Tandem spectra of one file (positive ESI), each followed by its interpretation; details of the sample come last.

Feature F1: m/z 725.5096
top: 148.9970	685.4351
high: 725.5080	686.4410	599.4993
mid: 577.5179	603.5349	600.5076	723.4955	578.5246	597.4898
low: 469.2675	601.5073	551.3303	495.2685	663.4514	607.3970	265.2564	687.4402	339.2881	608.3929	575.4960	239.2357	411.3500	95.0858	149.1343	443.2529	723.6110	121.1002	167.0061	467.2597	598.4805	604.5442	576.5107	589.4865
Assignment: Ion C39H75NaO8P+, likely [M+Na]+ of C39H75O8P; structure open. Elutes at 11.9 min.
Ranked candidates for C39H75O8P [M+Na]+: 1-palmitoyl-2-oleoyl-glycero-3-phosphoethanol, CCCCCCCCC=CCCCCCCCC(=O)OC(COC(=O)CCCCCCCCCCCCCCC)COP(=O)(O)OCC, p=30%; CCCCCCCCC=CCCCCCCCC(=O)OCC(COP(=O)(O)OCC)OC(=O)CCCCCCCCCCCCCCC, p=11%; something else, p=59%
Annotated peaks: m/z 725.5080 C39H75NaO8P+ precursor; m/z 603.5349 C37H72NaO4+; m/z 599.4993 C37H68NaO4+; m/z 469.2675 C23H43NaO6P+; m/z 443.2529 C21H41NaO6P+; m/z 148.9970 C2H7NaO4P+; m/z 95.0858 C7H11+

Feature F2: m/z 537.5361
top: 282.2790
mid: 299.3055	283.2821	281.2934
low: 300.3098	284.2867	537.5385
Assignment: [M+H]+ of C34H68N2O2; a weak lead is N-[2-(hexadecanoylamino)ethyl]hexadecanamide, CCCCCCCCCCCCCCCC(=O)NCCNC(=O)CCCCCCCCCCCCCCC or something close to it. Elutes at 12.0 min.
Ranked candidates for C34H68N2O2 [M+H]+: N-[2-(hexadecanoylamino)ethyl]hexadecanamide, CCCCCCCCCCCCCCCC(=O)NCCNC(=O)CCCCCCCCCCCCCCC, p=68%; something else, p=32%
Annotated peaks: m/z 537.5385 C34H69N2O2+ precursor; m/z 299.3055 C18H39N2O+; m/z 282.2790 C18H36NO+

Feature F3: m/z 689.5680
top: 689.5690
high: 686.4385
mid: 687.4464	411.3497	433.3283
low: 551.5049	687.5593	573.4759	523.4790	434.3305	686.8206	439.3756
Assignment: Tentative composition C41H78NaO6+. A better scan would help confirm this. Elutes at 12.0 min.

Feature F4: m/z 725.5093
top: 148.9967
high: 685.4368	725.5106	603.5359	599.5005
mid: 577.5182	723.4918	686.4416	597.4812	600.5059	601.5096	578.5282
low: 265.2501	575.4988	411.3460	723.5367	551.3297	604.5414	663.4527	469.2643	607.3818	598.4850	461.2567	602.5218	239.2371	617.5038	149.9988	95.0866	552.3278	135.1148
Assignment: Ion C39H75NaO8P+, likely [M+Na]+ of C39H75O8P; structure open. Elutes at 12.0 min.
Ranked candidates for C39H75O8P [M+Na]+: 1-palmitoyl-2-oleoyl-glycero-3-phosphoethanol, CCCCCCCCC=CCCCCCCCC(=O)OC(COC(=O)CCCCCCCCCCCCCCC)COP(=O)(O)OCC, p=30%; CCCCCCCCC=CCCCCCCCC(=O)OCC(COP(=O)(O)OCC)OC(=O)CCCCCCCCCCCCCCC, p=11%; something else, p=59%
Annotated peaks: m/z 725.5106 C39H75NaO8P+ precursor; m/z 617.5038 C37H71NaO3P+; m/z 603.5359 C37H72NaO4+; m/z 599.5005 C37H68NaO4+; m/z 265.2501 C16H34NaO+; m/z 239.2371 C16H31O+; m/z 148.9967 C2H7NaO4P+

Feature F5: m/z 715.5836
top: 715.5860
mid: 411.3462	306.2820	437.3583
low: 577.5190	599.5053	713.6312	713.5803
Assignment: Tentative composition C43H80NaO6+. Elutes at 12.1 min.
Annotated peaks: m/z 437.3583 C25H50NaO4+

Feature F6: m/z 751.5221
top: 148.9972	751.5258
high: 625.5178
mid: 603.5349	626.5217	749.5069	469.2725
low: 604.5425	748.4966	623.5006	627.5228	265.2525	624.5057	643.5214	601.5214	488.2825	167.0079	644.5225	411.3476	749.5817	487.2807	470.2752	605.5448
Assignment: Ion C41H77NaO8P+, likely [M+Na]+ of C41H77O8P; structure open. Elutes at 12.2 min.
Ranked candidates for C41H77O8P [M+Na]+: CCCCCCCCC=CCCCCCCCC(=O)OCC(COP(=O)(O)OCC)OC(=O)CCCCCCCC=CCCCCCCCC, p=30%; CCCCCCCCC=CCCCCCCCC(=O)OCC(COP(=O)(OC)OC)OC(=O)CCCCCCCC=CCCCCCCCC, p=7%; something else, p=63%
Annotated peaks: m/z 751.5258 C41H77NaO8P+ precursor; m/z 643.5214 C39H73NaO3P+; m/z 601.5214 C39H69O4+; m/z 469.2725 C25H42O6P+; m/z 265.2525 C18H33O+; m/z 148.9972 C2H7NaO4P+

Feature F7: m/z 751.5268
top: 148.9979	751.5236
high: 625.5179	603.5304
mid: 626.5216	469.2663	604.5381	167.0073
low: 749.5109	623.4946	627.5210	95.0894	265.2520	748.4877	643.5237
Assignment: Ion C41H77NaO8P+, likely [M+Na]+ of C41H77O8P; structure open. Likely class: Glycerophospholipids. Elutes at 12.7 min.
Ranked candidates for C41H77O8P [M+Na]+: CCCCCCCCC=CCCCCCCCC(=O)OCC(COP(=O)(O)OCC)OC(=O)CCCCCCCC=CCCCCCCCC, p=30%; CCCCCCCCC=CCCCCCCCC(=O)OCC(COP(=O)(OC)OC)OC(=O)CCCCCCCC=CCCCCCCCC, p=7%; something else, p=63%
Annotated peaks: m/z 751.5236 C41H77NaO8P+ precursor; m/z 167.0073 C2H9NaO5P+; m/z 148.9979 C2H7NaO4P+

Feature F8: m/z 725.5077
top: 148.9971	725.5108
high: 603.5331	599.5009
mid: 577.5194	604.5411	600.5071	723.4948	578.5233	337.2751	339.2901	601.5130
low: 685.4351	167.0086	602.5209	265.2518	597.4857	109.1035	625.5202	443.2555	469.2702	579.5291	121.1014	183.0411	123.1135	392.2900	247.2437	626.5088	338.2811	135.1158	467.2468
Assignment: Ion C39H75NaO8P+, likely [M+Na]+ of C39H75O8P; structure open. Likely class: Glycerophospholipids. Elutes at 13.1 min.
Ranked candidates for C39H75O8P [M+Na]+: 1-palmitoyl-2-oleoyl-glycero-3-phosphoethanol, CCCCCCCCC=CCCCCCCCC(=O)OC(COC(=O)CCCCCCCCCCCCCCC)COP(=O)(O)OCC, p=30%; CCCCCCCCC=CCCCCCCCC(=O)OCC(COP(=O)(O)OCC)OC(=O)CCCCCCCCCCCCCCC, p=11%; something else, p=59%
Annotated peaks: m/z 725.5108 C39H75NaO8P+ precursor; m/z 603.5331 C37H72NaO4+; m/z 599.5009 C37H68NaO4+; m/z 469.2702 C23H43NaO6P+; m/z 339.2901 C21H39O3+; m/z 337.2751 C21H37O3+; m/z 167.0086 C2H9NaO5P+; m/z 148.9971 C2H7NaO4P+; m/z 121.1014 C9H13+

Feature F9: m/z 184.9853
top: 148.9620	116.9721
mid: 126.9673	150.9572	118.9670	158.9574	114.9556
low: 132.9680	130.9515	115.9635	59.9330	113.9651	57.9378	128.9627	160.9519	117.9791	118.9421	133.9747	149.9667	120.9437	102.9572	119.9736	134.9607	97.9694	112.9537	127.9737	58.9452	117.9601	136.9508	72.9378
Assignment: Reads as inorganic or metal-containing ion. Elutes at 13.2 min.

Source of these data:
Source given for the study: food metagenome
Mass spectrometer: maXis
Study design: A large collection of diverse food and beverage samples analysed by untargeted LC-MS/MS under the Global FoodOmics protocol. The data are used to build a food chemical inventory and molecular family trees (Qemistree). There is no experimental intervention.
Material: dried betel nut
Method: dilution 1x
Data set: GFOP - subsets - Qemistree
Keywords: food, global foodomics
